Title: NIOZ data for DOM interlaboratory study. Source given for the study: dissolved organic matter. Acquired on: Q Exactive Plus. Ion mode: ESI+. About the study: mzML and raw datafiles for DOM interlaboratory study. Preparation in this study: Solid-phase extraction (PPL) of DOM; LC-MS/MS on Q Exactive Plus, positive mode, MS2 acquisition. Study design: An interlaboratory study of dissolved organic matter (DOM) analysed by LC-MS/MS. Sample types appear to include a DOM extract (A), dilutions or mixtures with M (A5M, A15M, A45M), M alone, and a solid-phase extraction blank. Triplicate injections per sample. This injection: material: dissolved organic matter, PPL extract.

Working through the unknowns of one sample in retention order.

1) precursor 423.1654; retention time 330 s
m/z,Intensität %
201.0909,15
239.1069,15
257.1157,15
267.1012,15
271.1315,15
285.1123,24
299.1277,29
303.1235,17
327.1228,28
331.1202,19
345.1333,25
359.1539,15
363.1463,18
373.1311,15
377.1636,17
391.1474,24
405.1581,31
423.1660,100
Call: Neutral losses: C2H4O2 to 363.1463. Main product ions: 327.1228 C19H19O5+, 299.1277 C18H19O4+. C21H27O9+; most likely C21H26O9 as [M+H]+. No structure assigned.

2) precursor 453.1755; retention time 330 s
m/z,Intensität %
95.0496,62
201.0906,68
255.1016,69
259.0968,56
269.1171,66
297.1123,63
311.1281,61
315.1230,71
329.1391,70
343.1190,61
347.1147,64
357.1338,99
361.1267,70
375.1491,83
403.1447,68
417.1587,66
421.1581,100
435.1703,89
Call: C22H29O10+; most likely C22H28O10 as [M+H]+. No structure assigned.

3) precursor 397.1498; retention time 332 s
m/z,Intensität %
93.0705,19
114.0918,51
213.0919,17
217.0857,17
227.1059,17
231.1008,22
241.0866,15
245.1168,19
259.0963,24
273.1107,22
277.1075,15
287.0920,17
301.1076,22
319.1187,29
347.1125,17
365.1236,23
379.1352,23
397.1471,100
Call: Neutral losses: CH4O to 365.1236. Low-mass fragments fit 114.0918 C6H12NO+, 93.0705 C7H9+. No confident formula. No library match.

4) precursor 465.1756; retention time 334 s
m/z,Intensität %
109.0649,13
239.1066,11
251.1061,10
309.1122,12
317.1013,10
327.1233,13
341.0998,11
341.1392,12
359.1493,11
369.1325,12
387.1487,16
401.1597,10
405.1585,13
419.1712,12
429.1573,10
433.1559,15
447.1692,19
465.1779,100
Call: Neutral losses: CH2O2 to 419.1712, CH2O2 + H2O to 401.1597. Assigned ions: 327.1233 C19H19O5+, 109.0649 C7H9O+. Ion formula C23H29O10+; adduct and structure open.

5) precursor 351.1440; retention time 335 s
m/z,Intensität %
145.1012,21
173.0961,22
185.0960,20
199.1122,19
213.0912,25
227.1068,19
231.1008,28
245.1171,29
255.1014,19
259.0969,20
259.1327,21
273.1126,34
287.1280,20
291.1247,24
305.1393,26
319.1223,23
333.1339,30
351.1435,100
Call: Neutral losses: H2O to 333.1339, CH2O2 to 305.1393, C2H4O2 to 291.1247, CH2O2 + H2O to 287.1280. Fragments: 333.1339 C18H21O6+, 305.1393 C17H21O5+, 273.1126 C16H17O4+, 245.1171 C15H17O3+, 213.0912 C14H13O2+, 173.0961 C12H13O+. C18H23O7+; most likely C18H22O7 as [M+H]+. No structure assigned.

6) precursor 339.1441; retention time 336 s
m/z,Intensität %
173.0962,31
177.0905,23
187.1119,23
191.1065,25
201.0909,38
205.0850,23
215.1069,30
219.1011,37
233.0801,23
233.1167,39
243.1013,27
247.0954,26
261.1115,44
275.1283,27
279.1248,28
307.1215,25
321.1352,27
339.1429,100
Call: Neutral losses: H2O to 321.1352, C2H4O2 to 279.1248, CH2O2 + H2O to 275.1283. Assigned ions: 215.1069 C14H15O2+, 201.0909 C13H13O2+, 173.0962 C12H13O+. C17H23O7+; most likely C17H22O7 as [M+H]+. No structure assigned.

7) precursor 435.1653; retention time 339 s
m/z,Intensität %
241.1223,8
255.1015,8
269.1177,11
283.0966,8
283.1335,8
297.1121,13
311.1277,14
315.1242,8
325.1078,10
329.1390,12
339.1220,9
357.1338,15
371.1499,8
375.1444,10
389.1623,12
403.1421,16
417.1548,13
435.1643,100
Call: Neutral losses: C2H4O2 to 375.1444, CH2O2 + H2O to 371.1499, C6H12O6 to 255.1015. Main product ions: 357.1338 C20H21O6+, 311.1277 C19H19O4+. C22H27O9+; most likely C22H26O9 as [M+H]+. No structure assigned.

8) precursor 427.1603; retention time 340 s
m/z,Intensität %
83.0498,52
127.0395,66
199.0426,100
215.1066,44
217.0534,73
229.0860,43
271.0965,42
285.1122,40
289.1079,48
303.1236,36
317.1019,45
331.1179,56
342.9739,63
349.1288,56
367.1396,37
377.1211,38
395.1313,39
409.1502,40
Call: Neutral losses: H2O to 409.1502, C2H4O2 to 367.1396. Low-mass fragments fit 127.0395 C6H7O3+, 83.0498 C5H7O+. No confident formula. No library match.

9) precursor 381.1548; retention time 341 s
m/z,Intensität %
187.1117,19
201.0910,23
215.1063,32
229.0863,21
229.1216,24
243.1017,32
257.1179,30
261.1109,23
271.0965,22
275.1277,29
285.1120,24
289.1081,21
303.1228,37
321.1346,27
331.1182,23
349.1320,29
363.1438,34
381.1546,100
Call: Neutral losses: C2H4O2 to 321.1346, C6H12O6 to 201.0910. Fragments: 363.1438 C19H23O7+, 321.1346 C17H21O6+, 303.1228 C17H19O5+, 275.1277 C16H19O4+, 257.1179 C16H17O3+, 243.1017 C15H15O3+. C19H25O8+; most likely C19H24O8 as [M+H]+. No structure assigned.

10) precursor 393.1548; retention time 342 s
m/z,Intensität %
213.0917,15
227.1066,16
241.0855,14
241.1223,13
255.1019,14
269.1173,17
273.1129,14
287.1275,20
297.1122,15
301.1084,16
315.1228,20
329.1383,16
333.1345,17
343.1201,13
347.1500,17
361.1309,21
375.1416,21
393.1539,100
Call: Neutral losses: CH2O2 to 347.1500, C2H4O2 to 333.1345, C6H12O6 to 213.0917. Fragment formulas: 347.1500 C19H23O6+, 333.1345 C18H21O6+, 329.1383 C19H21O5+, 315.1228 C18H19O5+, 301.1084 C17H17O5+, 269.1173 C17H17O3+. C20H25O8+; most likely C20H24O8 as [M+H]+. No structure assigned.

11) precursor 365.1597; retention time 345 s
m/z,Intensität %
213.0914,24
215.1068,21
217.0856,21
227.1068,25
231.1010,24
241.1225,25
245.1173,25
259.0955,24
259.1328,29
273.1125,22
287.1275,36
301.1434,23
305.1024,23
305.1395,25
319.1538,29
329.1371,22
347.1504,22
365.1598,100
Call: Neutral losses: H2O to 347.1504, C2H4O2 to 305.1395, CH2O2 + H2O to 301.1434. Fragments: 305.1395 C17H21O5+, 259.1328 C16H19O3+, 241.1225 C16H17O2+, 227.1068 C15H15O2+. C19H25O7+; most likely C19H24O7 as [M+H]+. No structure assigned.

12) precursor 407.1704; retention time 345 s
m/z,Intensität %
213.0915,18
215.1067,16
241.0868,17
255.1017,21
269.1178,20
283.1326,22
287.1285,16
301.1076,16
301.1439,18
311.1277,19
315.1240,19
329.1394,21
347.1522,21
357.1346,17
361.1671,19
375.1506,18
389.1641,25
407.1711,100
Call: Neutral losses: CH2O2 to 361.1671. Fragment formulas: 329.1394 C19H21O5+, 269.1178 C17H17O3+, 255.1017 C16H15O3+. C21H27O8+; most likely C21H26O8 as [M+H]+. No structure assigned.

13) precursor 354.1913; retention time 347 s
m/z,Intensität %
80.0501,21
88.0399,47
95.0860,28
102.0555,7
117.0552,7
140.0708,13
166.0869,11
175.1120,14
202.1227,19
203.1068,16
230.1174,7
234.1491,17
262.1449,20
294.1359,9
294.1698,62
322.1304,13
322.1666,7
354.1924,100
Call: Neutral losses: CH4O to 322.1666. Assigned ions: 95.0860 C7H11+, 88.0399 C3H6NO2+, 80.0501 C5H6N+. C18H28NO6+; most likely C18H27NO6 as [M+H]+. No structure assigned.
Chance of each structure for C18H27NO6 [M+H]+: COC(=O)CC1C(C(C)=CC=CC(C)C(=O)OC)CNC1C(=O)OC (in silico), p=0.14; something else, p=0.86

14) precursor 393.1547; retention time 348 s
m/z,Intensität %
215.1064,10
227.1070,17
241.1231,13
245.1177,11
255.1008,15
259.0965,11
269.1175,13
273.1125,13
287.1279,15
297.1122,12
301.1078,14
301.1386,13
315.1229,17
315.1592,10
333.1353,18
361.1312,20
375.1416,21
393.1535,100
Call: Neutral losses: C2H4O2 to 333.1353. Main product ions: 315.1229 C18H19O5+, 301.1078 C17H17O5+, 287.1279 C17H19O4+, 269.1175 C17H17O3+, 241.1231 C16H17O2+, 227.1070 C15H15O2+. C20H25O8+; most likely C20H24O8 as [M+H]+. No structure assigned.

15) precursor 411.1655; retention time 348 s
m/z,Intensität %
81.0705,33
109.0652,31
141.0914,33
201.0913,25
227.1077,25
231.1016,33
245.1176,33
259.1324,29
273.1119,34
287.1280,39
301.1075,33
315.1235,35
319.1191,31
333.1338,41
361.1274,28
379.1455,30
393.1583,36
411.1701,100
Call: Neutral losses: C6H12O6 to 231.1016. Peaks explained: 333.1338 C18H21O6+, 315.1235 C18H19O5+, 301.1075 C17H17O5+, 287.1280 C17H19O4+, 245.1176 C15H17O3+, 81.0705 C6H9+. C20H27O9+; most likely C20H26O9 as [M+H]+. No structure assigned.
Chance of each structure for C20H26O9 [M+H]+: COC(=O)C(C)C1OC(=O)C=C2C1C(O)C1OC(=O)C3(C)CC(O)C(O)C2(C)C13 (in silico), p=0.07; COC(=O)C(C)C1OC(=O)CC2C1C(O)C1OC(=O)C3(C)C(O)C4OC4C2(C)C13 (in silico), p=0.03; something else, p=0.90

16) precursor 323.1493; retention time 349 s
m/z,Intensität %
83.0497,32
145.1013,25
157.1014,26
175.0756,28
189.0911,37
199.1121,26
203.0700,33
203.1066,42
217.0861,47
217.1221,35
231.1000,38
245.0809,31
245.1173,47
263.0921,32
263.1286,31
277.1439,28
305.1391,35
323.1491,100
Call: Neutral losses: H2O to 305.1391, CH2O2 to 277.1439, C2H4O2 to 263.1286. Fragment formulas: 245.1173 C15H17O3+, 217.0861 C13H13O3+. C17H23O6+; most likely C17H22O6 as [M+H]+. No structure assigned.

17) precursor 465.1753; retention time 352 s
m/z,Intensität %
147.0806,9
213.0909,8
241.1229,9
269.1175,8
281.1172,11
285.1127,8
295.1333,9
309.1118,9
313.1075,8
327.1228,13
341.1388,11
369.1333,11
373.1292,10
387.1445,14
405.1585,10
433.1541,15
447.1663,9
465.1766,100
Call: Neutral losses: H2O to 447.1663, C6H12O6 to 285.1127. Peaks explained: 387.1445 C21H23O7+, 327.1228 C19H19O5+. C23H29O10+; most likely C23H28O10 as [M+H]+. No structure assigned.

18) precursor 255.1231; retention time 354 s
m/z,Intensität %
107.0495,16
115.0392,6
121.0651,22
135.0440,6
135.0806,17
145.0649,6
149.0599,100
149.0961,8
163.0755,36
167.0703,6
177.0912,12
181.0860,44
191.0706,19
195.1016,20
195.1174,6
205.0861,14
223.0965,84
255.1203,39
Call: Neutral losses: CH4O to 223.0965, C2H4O2 to 195.1016. Peaks explained: 223.0965 C12H15O4+, 181.0860 C10H13O3+, 163.0755 C10H11O2+, 149.0599 C9H9O2+. C13H19O5+; most likely C13H18O5 as [M+H]+. No structure assigned.

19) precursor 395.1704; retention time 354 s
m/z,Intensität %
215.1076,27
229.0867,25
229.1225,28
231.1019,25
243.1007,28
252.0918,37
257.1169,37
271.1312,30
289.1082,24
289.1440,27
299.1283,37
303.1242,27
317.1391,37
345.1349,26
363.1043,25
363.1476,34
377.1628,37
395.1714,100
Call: Neutral losses: C6H12O6 to 215.1076. Assigned ions: 317.1391 C18H21O5+, 299.1283 C18H19O4+. C20H27O8+; most likely C20H26O8 as [M+H]+. No structure assigned.

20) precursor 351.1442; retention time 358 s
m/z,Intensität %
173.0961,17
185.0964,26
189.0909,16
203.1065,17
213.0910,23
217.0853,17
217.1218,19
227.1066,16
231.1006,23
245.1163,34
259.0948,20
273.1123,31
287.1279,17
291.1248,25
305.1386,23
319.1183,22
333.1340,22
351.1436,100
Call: Neutral losses: H2O to 333.1340, CH4O to 319.1183, CH2O2 to 305.1386, C2H4O2 to 291.1248. Fragments: 305.1386 C17H21O5+, 273.1123 C16H17O4+, 213.0910 C14H13O2+, 185.0964 C13H13O+. C18H23O7+; most likely C18H22O7 as [M+H]+. No structure assigned.

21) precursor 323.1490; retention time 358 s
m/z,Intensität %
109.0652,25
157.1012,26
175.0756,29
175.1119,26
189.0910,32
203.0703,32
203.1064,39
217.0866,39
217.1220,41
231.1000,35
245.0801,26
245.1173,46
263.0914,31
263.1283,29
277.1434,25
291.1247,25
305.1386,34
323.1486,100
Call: Neutral losses: H2O to 305.1386, CH4O to 291.1247, CH2O2 to 277.1434, C2H4O2 to 263.1283. Fragment formulas: 245.1173 C15H17O3+, 217.1220 C14H17O2+, 203.1064 C13H15O2+. C17H23O6+; most likely C17H22O6 as [M+H]+. No structure assigned.

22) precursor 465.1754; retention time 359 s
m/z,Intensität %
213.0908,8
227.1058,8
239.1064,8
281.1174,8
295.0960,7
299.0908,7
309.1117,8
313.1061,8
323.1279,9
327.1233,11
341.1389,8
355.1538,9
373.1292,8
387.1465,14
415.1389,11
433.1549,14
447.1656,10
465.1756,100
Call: Neutral losses: H2O to 447.1656. Fragment formulas: 447.1656 C23H27O9+, 415.1389 C22H23O8+, 327.1233 C19H19O5+, 323.1279 C20H19O4+. Ion formula probably C23H29O10+.

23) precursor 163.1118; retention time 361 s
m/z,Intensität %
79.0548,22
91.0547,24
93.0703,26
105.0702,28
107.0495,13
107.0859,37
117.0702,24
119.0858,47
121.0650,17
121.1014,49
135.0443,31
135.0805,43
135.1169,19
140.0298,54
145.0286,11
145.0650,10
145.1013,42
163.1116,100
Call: Neutral losses: H2O to 145.1013, C2H4 to 135.0805, C2H2O to 121.1014, C2H6O to 117.0702. Main product ions: 135.0805 C9H11O+, 121.1014 C9H13+, 119.0858 C9H11+. Ion formula C11H15O+; adduct and structure open.

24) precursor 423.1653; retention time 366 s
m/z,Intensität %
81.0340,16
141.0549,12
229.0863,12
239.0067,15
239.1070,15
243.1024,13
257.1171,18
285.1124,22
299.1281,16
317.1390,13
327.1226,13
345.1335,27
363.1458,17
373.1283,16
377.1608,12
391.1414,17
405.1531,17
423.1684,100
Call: Neutral losses: CH4O to 391.1414, CH2O2 to 377.1608, C2H4O2 to 363.1458, C6H12O6 to 243.1024. Main product ions: 345.1335 C19H21O6+, 285.1124 C17H17O4+. C21H27O9+; most likely C21H26O9 as [M+H]+. No structure assigned.

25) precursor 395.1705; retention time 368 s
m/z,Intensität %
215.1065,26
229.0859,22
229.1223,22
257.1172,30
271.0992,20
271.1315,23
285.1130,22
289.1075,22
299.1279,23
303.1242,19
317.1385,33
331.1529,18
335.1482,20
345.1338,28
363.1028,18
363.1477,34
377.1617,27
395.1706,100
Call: Neutral losses: H2O to 377.1617. C20H27O8+; most likely C20H26O8 as [M+H]+. No structure assigned.
